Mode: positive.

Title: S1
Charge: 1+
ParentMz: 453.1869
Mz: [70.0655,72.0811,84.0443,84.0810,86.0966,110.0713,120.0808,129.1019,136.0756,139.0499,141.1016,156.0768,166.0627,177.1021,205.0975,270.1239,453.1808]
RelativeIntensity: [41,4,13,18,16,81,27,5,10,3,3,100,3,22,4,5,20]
annotation: ["C4H8N+",null,"C4H6NO+","C5H10N+","C5H12N+","C5H8N3+","C8H10N+","C6H13N2O+","C8H10NO+",null,null,"C6H10N3O2+",null,"C10H13N2O+",null,"C15H16N3O2+",null]
Result: The ion is C22H25N6O5+. It comes off at 117 s.
Chance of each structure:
20% NC(CCC(=O)O)C(=O)NC(Cc1c[nH]c2ccccc12)C(=O)NC(Cc1cnc[nH]1)C(=O)O as [M+H-H2O]+
12% O=C1CCC(C(=O)NC(Cc2c[nH]c3ccccc23)C(=O)NC(Cc2cnc[nH]2)C(=O)O)N1 as [M+H]+ (in silico)
68% not listed

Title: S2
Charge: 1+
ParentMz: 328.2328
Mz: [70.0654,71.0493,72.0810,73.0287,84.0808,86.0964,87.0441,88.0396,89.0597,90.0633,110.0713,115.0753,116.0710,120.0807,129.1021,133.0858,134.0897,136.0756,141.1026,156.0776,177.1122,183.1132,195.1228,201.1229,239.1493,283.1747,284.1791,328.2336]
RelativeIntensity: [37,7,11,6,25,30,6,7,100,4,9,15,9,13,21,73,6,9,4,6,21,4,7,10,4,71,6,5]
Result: Losses from the precursor: C2H7N to 283.1747. Small ions: 129.1021 C6H13N2O+, 120.0807 C8H10N+, 116.0710 C5H10NO2+, 115.0753 C6H11O2+, 110.0713 C5H8N3+, 89.0597 C4H9O2+, 88.0396 C3H6NO2+, 87.0441 C4H7O2+, 86.0964 C5H12N+, 84.0808 C5H10N+, 73.0287 C3H5O2+, 72.0810 C4H10N+, 71.0493 C4H7O+, 70.0654 C4H8N+. Often a marker: 89.0597 (polyethylene glycol unit), 86.0964 (leucine or isoleucine immonium), 84.0808 (lysine or pipecolate immonium); isomers are possible. It comes off at 117 s.

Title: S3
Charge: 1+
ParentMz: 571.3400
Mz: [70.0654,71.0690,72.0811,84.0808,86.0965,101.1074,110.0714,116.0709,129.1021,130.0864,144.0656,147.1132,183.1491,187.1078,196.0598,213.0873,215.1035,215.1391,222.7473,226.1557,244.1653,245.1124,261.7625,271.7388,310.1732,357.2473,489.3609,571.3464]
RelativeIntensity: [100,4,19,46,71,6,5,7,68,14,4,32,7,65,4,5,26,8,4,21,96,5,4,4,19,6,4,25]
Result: Small ions: 147.1132 C6H15N2O2+, 130.0864 C6H12NO2+, 129.1021 C6H13N2O+, 116.0709 C5H10NO2+, 110.0714 C5H8N3+, 101.1074 C5H13N2+, 86.0965 C5H12N+, 84.0808 C5H10N+, 72.0811 C4H10N+, 70.0654 C4H8N+. Often a marker: 86.0965 (leucine or isoleucine immonium), 84.0808 (lysine or pipecolate immonium), 70.0654 (proline immonium); isomers are possible. It comes off at 118 s.

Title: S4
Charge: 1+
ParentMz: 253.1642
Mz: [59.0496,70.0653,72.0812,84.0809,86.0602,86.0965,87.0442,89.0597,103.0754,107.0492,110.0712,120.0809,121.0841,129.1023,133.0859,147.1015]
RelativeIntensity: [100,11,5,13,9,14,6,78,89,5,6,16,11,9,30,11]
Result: Small ions: 147.1015 C7H15O3+, 133.0859 C6H13O3+, 129.1023 C6H13N2O+, 120.0809 C8H10N+, 110.0712 C5H8N3+, 103.0754 C5H11O2+, 89.0597 C4H9O2+, 86.0965 C5H12N+, 86.0602 C4H8NO+, 84.0809 C5H10N+, 70.0653 C4H8N+, 59.0496 C3H7O+. Often a marker: 133.0859 (polyethylene glycol unit), 120.0809 (phenylalanine immonium), 89.0597 (polyethylene glycol unit); isomers are possible. It comes off at 122 s.

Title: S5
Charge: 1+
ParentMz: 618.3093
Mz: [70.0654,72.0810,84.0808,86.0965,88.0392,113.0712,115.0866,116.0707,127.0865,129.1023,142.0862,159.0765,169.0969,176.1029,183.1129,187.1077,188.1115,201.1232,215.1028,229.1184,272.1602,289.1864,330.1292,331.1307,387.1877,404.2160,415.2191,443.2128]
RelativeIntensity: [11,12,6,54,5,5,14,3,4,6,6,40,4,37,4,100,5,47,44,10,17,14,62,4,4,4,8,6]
annotation: ["C4H8N+","C4H10N+","C5H10N+","C5H12N+","C3H6NO2+","C5H9N2O+","C5H11N2O+",null,"C6H11N2O+","C6H13N2O+","C7H12NO2+","C6H11N2O3+",null,"C6H14N3O3+","C9H15N2O2+","C8H15N2O3+",null,"C9H17N2O3+","C9H15N2O4+","C10H17N2O4+","C12H22N3O4+","C12H25N4O4+",null,null,null,null,null,"C19H31N4O8+"]
Result: C25H44N7O11+; most likely C25H43N7O11 as [M+H]+. No structure assigned. Likely class: Carboxylic acids and derivatives. It comes off at 122 s.
Chance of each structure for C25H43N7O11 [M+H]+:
11% CCC(C)C(NC(=O)C(CC(=O)O)NC(=O)C(NC(=O)C(N)CC(=O)O)C(C)C)C(=O)NC(CCCNC(N)=O)C(=O)O (in silico)
89% not listed

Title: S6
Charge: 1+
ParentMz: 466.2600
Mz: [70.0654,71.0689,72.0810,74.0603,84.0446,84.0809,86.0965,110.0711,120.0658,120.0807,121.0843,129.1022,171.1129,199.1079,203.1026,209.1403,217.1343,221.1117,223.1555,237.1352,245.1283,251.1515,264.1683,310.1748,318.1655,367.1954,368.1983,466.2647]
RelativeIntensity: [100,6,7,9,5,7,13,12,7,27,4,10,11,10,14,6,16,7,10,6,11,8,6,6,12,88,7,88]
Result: Small ions: 171.1129 C8H15N2O2+, 129.1022 C6H13N2O+, 120.0807 C8H10N+, 120.0658 C4H10NO3+, 110.0711 C5H8N3+, 86.0965 C5H12N+, 84.0809 C5H10N+, 74.0603 C3H8NO+, 72.0810 C4H10N+, 70.0654 C4H8N+. Often a marker: 120.0807 (phenylalanine immonium), 70.0654 (proline immonium); isomers are possible. It comes off at 123 s.

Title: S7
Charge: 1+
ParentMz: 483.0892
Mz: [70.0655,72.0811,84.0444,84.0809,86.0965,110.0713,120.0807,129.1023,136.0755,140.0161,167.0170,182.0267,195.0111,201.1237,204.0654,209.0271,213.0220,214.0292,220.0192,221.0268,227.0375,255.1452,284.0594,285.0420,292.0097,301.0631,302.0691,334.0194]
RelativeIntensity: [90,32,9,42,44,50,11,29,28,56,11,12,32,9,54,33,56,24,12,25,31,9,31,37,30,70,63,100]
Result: Small ions: 136.0755 C8H10NO+, 129.1023 C6H13N2O+, 120.0807 C8H10N+, 110.0713 C5H8N3+, 86.0965 C5H12N+, 84.0809 C5H10N+, 84.0444 C4H6NO+, 72.0811 C4H10N+, 70.0655 C4H8N+. Often a marker: 136.0755 (tyrosine immonium), 110.0713 (histidine immonium), 86.0965 (leucine or isoleucine immonium); isomers are possible. It comes off at 127 s.

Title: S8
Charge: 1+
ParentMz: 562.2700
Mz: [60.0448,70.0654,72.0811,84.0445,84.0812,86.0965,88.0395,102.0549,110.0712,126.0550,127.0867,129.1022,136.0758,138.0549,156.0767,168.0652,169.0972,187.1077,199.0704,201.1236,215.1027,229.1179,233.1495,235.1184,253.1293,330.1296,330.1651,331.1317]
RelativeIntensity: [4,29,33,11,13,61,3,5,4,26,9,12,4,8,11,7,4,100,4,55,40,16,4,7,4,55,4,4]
annotation: [null,"C4H8N+","C4H10N+","C4H6NO+","C5H10N+","C5H12N+",null,"C4H8NO2+","C5H8N3+","C6H8NO2+","C6H11N2O+","C6H13N2O+","C8H10NO+","C7H8NO2+","C6H10N3O2+","C8H10NO3+","C8H13N2O2+","C8H15N2O3+",null,"C9H17N2O3+","C9H15N2O4+","C10H17N2O4+","C10H21N2O4+",null,null,"C13H20N3O7+",null,null]
Result: Tentative composition C23H40N5O11+. It comes off at 127 s.

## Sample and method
Organism or sample type: Homo sapiens
MS platform: Q Exactive
Preparation in this study: Stool (about 30 mg) extracted; C18 reversed-phase LC-MS/MS, positive mode, Q Exactive; 5 µL injection.
Study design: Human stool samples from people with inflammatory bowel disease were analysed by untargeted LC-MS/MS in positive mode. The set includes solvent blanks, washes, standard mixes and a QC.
This injection: material: feces; clinical group: inflammatory bowel disease; method: C18 reversed-phase, positive mode, Q Exactive
Title: SEED - Hyperbaric
